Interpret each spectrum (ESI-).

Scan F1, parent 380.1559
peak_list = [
    (59.0138,17,"C2H3O2-"),
    (71.0138,31,"C3H3O2-"),
    (71.0501,6,"C4H7O-"),
    (85.0295,2,"C4H5O2-"),
    (88.0404,4,"C3H6NO2-"),
    (89.0244,7,"C3H5O3-"),
    (101.0245,8,"C4H5O3-"),
    (113.0246,4,"C5H5O3-"),
    (119.0351,3,"C4H7O4-"),
    (128.0716,2,"C6H10NO2-"),
    (146.0823,55,"C6H12NO3-"),
    (147.0855,2),
    (308.1344,5),
    (380.1560,100,"precursor")
]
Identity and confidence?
[M-H]- of C15H27NO10; probably CC(C)(COC1OC(CO)C(O)C(O)C1O)C(O)C(=O)NCCC(=O)O or a near isomer. Class: Fatty Acyls. Collision energy 27.5.
Chance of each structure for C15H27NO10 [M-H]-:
  71% CC(C)(COC1OC(CO)C(O)C(O)C1O)C(O)C(=O)NCCC(=O)O
  29% none of these

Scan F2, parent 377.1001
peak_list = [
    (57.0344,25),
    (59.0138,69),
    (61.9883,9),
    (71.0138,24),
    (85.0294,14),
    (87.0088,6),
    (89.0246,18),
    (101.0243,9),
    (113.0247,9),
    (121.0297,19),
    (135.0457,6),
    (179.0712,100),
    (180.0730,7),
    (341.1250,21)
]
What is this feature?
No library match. Candidate ion formulas, none certain: C18H21N2O3S2-, score 0.66. Top candidate: [M-H]- of C18H22N2O3S2. If C18H21N2O3S2-: assigned ions: 179.0712 C10H11O3-, 135.0457 C8H7O2-, 121.0297 C7H5O2-, 113.0247 C5H5O3-, 101.0243 C4H5O3-, 89.0246 C3H5O3-, 87.0088 C3H3O3-, 85.0294 C4H5O2-, 71.0138 C3H3O2-, 59.0138 C2H3O2-, 57.0344 C3H5O-. Collision energy 27.5.

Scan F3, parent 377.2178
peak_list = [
    (59.0138,100,"C2H3O2-"),
    (211.1339,16,"C12H19O3-"),
    (239.0347,4),
    (267.0292,4),
    (282.0533,12),
    (285.1709,6,"C15H25O5- (C3H8O3 lost)"),
    (297.0766,16),
    (303.2120,2)
]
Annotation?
Best ion formula, uncertain: C18H33O8-. Collision energy 27.5.

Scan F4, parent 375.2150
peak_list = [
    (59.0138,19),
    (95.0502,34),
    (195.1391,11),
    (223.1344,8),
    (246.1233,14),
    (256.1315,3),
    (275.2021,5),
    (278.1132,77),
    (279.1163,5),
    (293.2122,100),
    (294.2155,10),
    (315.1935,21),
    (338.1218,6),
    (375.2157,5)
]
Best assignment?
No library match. No confident formula. Losses from the precursor: C2H4O2 to 315.1935. Low-mass fragments fit 95.0502 C6H7O-, 59.0138 C2H3O2-. Collision energy 27.5.

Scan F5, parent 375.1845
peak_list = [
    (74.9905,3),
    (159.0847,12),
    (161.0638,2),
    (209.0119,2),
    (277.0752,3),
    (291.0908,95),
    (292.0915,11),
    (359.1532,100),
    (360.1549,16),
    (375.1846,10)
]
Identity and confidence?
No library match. Candidate ion formulas, none certain: C20H28N2O3P-, score 0.48. Collision energy 27.5.

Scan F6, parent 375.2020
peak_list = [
    (58.0597,3),
    (59.0138,100,"C2H3O2-"),
    (60.9240,2),
    (61.9883,12),
    (147.0452,9,"C9H7O2-"),
    (148.0486,5),
    (164.0716,23),
    (165.0751,11),
    (375.1974,14)
]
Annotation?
Best ion formula, uncertain: C18H31O8-. Collision energy 27.5.

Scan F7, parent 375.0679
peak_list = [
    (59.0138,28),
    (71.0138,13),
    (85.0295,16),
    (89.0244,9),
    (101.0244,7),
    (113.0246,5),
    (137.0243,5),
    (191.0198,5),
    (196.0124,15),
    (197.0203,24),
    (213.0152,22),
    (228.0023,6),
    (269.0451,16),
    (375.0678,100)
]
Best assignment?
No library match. No confident formula. Losses from the precursor: C6H10O5 to 213.0152. Low-mass fragments fit 113.0246 C5H5O3-, 101.0244 C4H5O3-, 89.0244 C3H5O3-, 85.0295 C4H5O2-, 71.0138 C3H3O2-, 59.0138 C2H3O2-. Commonly read as 113.0246 (hexuronic acid or hexose fragment), 89.0244 (lactate), though other structures fit. Collision energy 27.5.

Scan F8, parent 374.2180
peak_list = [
    (59.0136,8,"C2H3O2-"),
    (61.9883,100),
    (70.9259,3),
    (70.9292,5),
    (209.9747,3),
    (293.2121,6),
    (358.0132,13),
    (359.0110,4)
]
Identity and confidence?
Best ion formula, uncertain: C18H32NO7-. Collision energy 27.5.

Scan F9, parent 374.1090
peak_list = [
    (59.0138,9,"C2H3O2-"),
    (122.0372,7),
    (152.0352,100,"C7H6NO3-"),
    (153.0385,4)
]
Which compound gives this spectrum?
Ion C15H20NO10-, likely [M+CH3COO]- of C13H17NO8; structure open. Class: Organooxygen compounds. Collision energy 27.5.
Chance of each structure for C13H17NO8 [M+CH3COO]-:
  13% Cc1ccc(OC2OC(CO)C(O)C(O)C2O)c([N+](=O)[O-])c1
  87% none of these

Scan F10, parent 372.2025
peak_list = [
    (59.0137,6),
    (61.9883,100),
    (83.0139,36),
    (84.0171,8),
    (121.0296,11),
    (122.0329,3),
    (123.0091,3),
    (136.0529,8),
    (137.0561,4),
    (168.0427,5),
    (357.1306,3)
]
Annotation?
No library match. Candidate ion formulas, none certain: C18H30NO7-, score 0.85. If C18H30NO7-: peaks explained: 121.0296 C7H5O2-, 83.0139 C4H3O2-, 59.0137 C2H3O2-. Collision energy 27.5.

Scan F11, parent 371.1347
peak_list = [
    (59.0138,4,"C2H3O2-"),
    (71.0137,2),
    (81.0346,5,"C5H5O-"),
    (83.0138,10,"C4H3O2-"),
    (121.0294,2),
    (122.0375,2),
    (123.0816,2),
    (125.0244,7,"C6H5O3-"),
    (125.0607,4),
    (136.0530,2),
    (165.0920,24,"C10H13O2-"),
    (209.0818,100,"C11H13O4-"),
    (210.0851,6)
]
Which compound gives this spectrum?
[M-H]- of C17H24O9; a weak lead is 1-[(3-methylbutanoyl)phloroglucinyl]-glucopyranoside, CC(C)CC(=O)c1c(O)cc(O)cc1OC1OC(CO)C(O)C(O)C1O or something close to it. Class: Organooxygen compounds. Collision energy 27.5.
Chance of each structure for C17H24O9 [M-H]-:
  6% 1-[(pentanoyl)-phloroglucinyl]-glucopyranoside, CCCCC(=O)c1c(O)cc(O)cc1OC1OC(CO)C(O)C(O)C1O
  4% 1-[(3-methylbutanoyl)phloroglucinyl]-glucopyranoside, CC(C)CC(=O)c1c(O)cc(O)cc1OC1OC(CO)C(O)C(O)C1O
  90% none of these

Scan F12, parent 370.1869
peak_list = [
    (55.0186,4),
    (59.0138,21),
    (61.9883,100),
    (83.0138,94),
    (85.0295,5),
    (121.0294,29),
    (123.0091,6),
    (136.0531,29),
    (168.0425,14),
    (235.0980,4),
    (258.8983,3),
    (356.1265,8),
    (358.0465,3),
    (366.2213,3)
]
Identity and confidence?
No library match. Candidate ion formulas, none certain: C18H28NO7-, score 0.90. If C18H28NO7-: assigned ions: 235.0980 C13H15O4-, 121.0294 C7H5O2-, 85.0295 C4H5O2-, 83.0138 C4H3O2-, 59.0138 C2H3O2-, 55.0186 C3H3O-. Collision energy 27.5.

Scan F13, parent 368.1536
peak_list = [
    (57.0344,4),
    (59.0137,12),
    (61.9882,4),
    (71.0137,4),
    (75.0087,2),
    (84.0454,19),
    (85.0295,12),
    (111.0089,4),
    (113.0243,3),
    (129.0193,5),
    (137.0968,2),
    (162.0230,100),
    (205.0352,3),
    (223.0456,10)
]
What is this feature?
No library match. Candidate ion formulas, none certain: C18H26NO5S-, score 0.56. Top candidate: [M-H]- of C18H27NO5S. If C18H26NO5S-: peaks explained: 162.0230 C5H8NO3S-, 129.0193 C5H5O4-, 111.0089 C5H3O3-, 85.0295 C4H5O2-, 84.0454 C4H6NO-, 59.0137 C2H3O2-. Collision energy 27.5.

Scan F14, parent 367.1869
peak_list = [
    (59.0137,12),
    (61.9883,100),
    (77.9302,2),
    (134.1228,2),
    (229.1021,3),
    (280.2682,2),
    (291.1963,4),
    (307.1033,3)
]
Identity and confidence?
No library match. Candidate ion formulas, none certain: C18H27N2O6-, score 0.28. Low-mass fragments fit 59.0137 C2H3O2-. Collision energy 27.5.

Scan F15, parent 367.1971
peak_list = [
    (59.0138,100,"C2H3O2-"),
    (61.9883,2),
    (71.0138,4,"C3H3O2-"),
    (85.0295,7,"C4H5O2-"),
    (101.0244,3),
    (119.0502,64,"C8H7O-"),
    (120.0537,3),
    (134.0376,2),
    (161.0459,2),
    (163.0400,44,"C9H7O3-"),
    (164.0432,3),
    (307.1761,9,"C14H27O7- (C2H4O2 lost)")
]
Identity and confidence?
Ion C16H31O9-, likely [M+CH3COO]- of C14H28O7; structure open. Collision energy 27.5.

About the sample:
Study organism: Robinia pseudoacacia
Acquired on: Q Exactive
Dataset: Reference metabolome of Robinia pseudoacacia, several tissues, redundant spectra removed
